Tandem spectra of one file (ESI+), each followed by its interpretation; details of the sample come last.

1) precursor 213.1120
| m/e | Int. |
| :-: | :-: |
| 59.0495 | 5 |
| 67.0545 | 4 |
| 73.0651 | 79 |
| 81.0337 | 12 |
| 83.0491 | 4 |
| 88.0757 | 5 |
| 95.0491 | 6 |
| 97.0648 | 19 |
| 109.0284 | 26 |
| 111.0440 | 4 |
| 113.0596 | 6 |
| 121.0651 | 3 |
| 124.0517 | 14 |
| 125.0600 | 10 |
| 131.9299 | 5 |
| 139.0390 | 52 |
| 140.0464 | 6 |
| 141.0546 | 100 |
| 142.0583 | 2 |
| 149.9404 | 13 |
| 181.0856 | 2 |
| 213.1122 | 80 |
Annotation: Ion C11H17O4+, likely [M+H]+ of C11H16O4; structure open. (p = 0.85). Retention time: 417 s.
Peak assignments: 59.0495 C3H7O+; 67.0545 C5H7+; 73.0651 C4H9O+; 81.0337 C5H5O+; 83.0491 C5H7O+; 95.0491 C6H7O+; 97.0648 C6H9O+; 109.0284 C6H5O2+; 113.0596 C6H9O2+; 124.0517 C7H8O2+•; 125.0600 C7H9O2+; 139.0390 C7H7O3+; 141.0546 C7H9O3+; 213.1122 C11H17O4+ (precursor)

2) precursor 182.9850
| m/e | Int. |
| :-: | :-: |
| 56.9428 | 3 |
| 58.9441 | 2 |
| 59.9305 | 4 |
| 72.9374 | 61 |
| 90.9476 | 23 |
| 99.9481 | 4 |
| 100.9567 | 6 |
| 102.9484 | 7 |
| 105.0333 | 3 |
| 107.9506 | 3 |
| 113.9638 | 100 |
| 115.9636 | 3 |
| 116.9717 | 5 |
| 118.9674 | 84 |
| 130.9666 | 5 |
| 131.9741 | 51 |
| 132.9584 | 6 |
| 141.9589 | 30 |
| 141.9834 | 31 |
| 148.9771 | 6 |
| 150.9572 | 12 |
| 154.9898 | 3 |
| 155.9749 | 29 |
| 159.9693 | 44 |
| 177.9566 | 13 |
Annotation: Likely inorganic or metal-containing ion. (p = 0.80). Retention time: 419 s.

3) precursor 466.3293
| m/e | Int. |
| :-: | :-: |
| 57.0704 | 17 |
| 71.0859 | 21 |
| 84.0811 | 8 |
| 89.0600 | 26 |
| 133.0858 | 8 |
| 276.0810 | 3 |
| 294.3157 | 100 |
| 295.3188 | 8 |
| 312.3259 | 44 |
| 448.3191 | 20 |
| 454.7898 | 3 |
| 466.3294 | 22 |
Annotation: Ion C23H49NO6P+, likely [M+H]+ of C23H48NO6P; structure open. Class: Glycerophospholipids. (p = 0.80). Retention time: 421 s.
Peak assignments: 57.0704 C4H9+; 71.0859 C5H11+; 84.0811 C5H10N+; 294.3157 C20H40N+; 312.3259 C20H42NO+; 448.3191 C23H47NO5P+; 466.3294 C23H49NO6P+ (precursor)
Possible structures for C23H48NO6P [M+H]+ (probability): CCCCCCCCC=CCCCCCCCCC(CN)OP(=O)(O)OCC(O)CO (4%); CCCCCCCCC=CCCCCCCCCNCCOP(=O)(O)OCC(O)CO (in silico) (4%); none of these (92%)

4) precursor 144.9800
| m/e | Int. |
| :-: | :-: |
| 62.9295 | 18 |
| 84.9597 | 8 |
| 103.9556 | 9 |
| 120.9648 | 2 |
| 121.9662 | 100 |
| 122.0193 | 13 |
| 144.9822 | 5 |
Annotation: Likely inorganic or metal-containing ion. (p = 0.80). Retention time: 422 s.

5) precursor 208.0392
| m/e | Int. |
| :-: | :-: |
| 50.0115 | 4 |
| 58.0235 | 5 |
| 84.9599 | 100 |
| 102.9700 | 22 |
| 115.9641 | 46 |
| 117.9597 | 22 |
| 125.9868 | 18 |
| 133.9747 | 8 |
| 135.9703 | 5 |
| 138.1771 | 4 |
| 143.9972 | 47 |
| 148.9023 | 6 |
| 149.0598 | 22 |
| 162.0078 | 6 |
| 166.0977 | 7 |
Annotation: Likely calcium adduct ion: CaC7H10N3O2+. (p = 0.80). Retention time: 422 s.

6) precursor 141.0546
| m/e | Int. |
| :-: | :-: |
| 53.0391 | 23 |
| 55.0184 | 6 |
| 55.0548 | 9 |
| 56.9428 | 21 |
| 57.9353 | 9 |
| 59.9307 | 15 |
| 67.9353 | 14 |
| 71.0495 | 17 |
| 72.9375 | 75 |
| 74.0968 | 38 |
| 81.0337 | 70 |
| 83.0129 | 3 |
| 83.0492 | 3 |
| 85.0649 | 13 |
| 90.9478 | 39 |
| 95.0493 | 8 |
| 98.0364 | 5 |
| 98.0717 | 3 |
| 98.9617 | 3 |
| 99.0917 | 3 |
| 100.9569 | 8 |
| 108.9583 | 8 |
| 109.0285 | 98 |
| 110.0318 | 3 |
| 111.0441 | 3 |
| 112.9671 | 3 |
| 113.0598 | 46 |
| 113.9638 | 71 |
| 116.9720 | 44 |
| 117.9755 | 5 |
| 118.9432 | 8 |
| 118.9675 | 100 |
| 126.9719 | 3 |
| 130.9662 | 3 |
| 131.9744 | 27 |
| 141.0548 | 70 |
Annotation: Ion C7H9O3+, likely [M+H]+ of C7H8O3; structure open. Much of the strong signal is not assigned to this ion. Retention time: 424 s.

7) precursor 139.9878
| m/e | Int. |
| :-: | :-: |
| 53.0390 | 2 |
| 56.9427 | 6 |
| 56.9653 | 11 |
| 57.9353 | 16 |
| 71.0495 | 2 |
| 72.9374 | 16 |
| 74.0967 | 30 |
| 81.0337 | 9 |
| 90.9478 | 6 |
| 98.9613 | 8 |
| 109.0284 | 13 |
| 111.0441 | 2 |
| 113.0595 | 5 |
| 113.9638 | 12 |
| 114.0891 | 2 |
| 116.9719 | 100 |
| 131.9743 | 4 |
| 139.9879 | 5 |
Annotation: Likely inorganic or metal-containing ion. (p = 0.80). Retention time: 427 s.

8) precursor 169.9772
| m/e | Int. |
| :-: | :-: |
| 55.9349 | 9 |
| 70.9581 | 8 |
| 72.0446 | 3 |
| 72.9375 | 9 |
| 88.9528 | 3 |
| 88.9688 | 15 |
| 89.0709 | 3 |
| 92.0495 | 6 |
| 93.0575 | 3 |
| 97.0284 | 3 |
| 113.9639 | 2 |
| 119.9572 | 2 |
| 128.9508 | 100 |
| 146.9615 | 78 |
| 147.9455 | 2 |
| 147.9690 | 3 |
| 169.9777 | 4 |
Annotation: Likely inorganic or metal-containing ion. (p = 0.80). Retention time: 427 s.

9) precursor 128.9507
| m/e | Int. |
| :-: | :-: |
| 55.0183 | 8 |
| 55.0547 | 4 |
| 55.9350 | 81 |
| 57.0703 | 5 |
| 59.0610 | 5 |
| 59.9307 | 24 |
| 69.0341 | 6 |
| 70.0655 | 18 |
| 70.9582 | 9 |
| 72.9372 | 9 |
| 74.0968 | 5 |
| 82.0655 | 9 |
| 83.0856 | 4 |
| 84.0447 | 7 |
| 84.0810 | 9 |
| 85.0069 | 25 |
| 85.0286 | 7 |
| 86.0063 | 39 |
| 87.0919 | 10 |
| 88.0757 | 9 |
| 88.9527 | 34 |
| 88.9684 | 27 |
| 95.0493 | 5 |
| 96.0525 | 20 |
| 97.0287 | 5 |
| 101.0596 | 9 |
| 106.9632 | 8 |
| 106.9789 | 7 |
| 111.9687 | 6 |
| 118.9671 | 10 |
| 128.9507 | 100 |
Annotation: Likely inorganic or metal-containing ion. A better scan would help confirm this. (p = 0.78). Retention time: 428 s.

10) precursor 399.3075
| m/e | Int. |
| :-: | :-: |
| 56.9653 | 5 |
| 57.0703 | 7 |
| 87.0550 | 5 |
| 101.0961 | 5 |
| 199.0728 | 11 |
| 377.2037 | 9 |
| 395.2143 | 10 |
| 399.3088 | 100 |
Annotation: Ion formula C21H44NaO5+; adduct and structure open. Another ion of the same compound would help confirm this. Retention time: 429 s.

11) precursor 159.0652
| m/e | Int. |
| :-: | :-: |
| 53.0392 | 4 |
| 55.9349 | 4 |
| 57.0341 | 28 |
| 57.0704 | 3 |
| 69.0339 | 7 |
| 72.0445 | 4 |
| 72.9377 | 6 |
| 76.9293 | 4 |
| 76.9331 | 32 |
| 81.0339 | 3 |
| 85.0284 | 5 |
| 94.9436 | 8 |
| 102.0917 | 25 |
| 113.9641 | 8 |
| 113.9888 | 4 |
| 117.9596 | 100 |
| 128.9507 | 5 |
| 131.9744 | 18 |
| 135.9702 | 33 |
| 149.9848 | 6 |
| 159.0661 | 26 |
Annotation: Tentative composition C7H11O4+. A better scan would help confirm this. Retention time: 432 s.

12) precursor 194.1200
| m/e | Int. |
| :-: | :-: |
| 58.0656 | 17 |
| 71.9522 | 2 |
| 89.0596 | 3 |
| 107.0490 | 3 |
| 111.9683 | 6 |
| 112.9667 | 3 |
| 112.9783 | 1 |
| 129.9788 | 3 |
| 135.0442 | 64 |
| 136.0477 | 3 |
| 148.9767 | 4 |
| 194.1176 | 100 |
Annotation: Ion C11H16NO2+, likely [M+H]+ of C11H15NO2; structure open. (p = 0.87). Retention time: 432 s.
Peak assignments: 58.0656 C3H8N+; 107.0490 C7H7O+; 135.0442 C8H7O2+; 194.1176 C11H16NO2+ (precursor)
Possible structures for C11H15NO2 [M+H]+ (probability): Butyl 4-aminobenzoate, CCCCOC(=O)c1ccc(N)cc1 (35%); pentyl pyridine-4-carboxylate, CCCCCOC(=O)c1ccncc1 (4%); none of these (61%)

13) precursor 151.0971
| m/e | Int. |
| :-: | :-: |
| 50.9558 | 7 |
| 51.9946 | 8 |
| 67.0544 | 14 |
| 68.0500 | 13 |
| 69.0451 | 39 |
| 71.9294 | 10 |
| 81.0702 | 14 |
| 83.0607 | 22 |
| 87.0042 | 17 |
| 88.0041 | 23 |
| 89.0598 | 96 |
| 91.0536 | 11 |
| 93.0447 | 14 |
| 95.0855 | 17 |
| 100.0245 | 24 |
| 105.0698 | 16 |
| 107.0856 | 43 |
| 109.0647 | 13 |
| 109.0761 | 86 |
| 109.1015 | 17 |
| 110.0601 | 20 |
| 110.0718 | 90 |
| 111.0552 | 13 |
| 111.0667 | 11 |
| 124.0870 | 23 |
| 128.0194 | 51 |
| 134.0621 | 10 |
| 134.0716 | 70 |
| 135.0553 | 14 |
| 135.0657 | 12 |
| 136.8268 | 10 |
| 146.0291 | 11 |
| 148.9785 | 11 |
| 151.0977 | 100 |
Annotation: Tentative composition C7H11N4+. Retention time: 434 s.

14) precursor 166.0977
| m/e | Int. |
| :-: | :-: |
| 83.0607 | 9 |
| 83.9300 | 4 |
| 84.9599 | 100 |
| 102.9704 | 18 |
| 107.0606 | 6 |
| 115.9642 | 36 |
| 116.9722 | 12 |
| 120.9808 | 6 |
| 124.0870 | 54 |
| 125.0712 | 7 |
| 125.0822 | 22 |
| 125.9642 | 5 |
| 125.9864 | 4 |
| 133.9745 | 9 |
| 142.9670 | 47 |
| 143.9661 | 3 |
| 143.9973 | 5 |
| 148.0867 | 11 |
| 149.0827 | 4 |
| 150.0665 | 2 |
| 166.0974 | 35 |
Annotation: Tentative composition C8H12N3O+. Much of the strong signal is not assigned to this ion. Retention time: 435 s.

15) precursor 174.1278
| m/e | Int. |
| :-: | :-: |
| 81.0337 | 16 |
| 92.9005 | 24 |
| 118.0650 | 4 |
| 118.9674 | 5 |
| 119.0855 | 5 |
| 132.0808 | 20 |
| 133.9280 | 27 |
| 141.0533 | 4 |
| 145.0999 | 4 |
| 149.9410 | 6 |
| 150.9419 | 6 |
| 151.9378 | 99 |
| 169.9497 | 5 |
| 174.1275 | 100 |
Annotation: Tentative composition C12H16N+. Retention time: 438 s.

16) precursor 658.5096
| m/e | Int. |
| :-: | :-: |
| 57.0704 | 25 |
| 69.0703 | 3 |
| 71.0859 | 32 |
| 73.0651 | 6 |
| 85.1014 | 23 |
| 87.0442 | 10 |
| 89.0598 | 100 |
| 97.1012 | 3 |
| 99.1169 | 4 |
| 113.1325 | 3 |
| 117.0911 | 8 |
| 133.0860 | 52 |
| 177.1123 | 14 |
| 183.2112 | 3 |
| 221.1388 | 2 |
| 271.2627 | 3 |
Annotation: [M+NH4]+ of C33H68O11; a weak lead is C13-Alcohol-10-ethoxylate, CCCCCCCCCCCCCOCCOCCOCCOCCOCCOCCOCCOCCOCCOCCO or something close to it. Class: Organooxygen compounds. (p = 0.53). Retention time: 439 s.
Peak assignments: 57.0704 C4H9+; 71.0859 C5H11+; 73.0651 C4H9O+; 85.1014 C6H13+; 87.0442 C4H7O2+; 89.0598 C4H9O2+; 117.0911 C6H13O2+; 133.0860 C6H13O3+; 177.1123 C8H17O4+
Possible structures for C33H68O11 [M+NH4]+ (probability): C13-Alcohol-10-ethoxylate, CCCCCCCCCCCCCOCCOCCOCCOCCOCCOCCOCCOCCOCCOCCO (38%); CC(C)CCCCCCCCCCOCCOCCOCCOCCOCCOCCOCCOCCOCCOCCO (4%); none of these (58%)

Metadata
Organism: Homo sapiens
Acquired on: Q Exactive
Extract: 80% methanol
Time: waking
Material: saliva
Project: SEED - Saliva Dataset
Tags: saliva, human, SEED
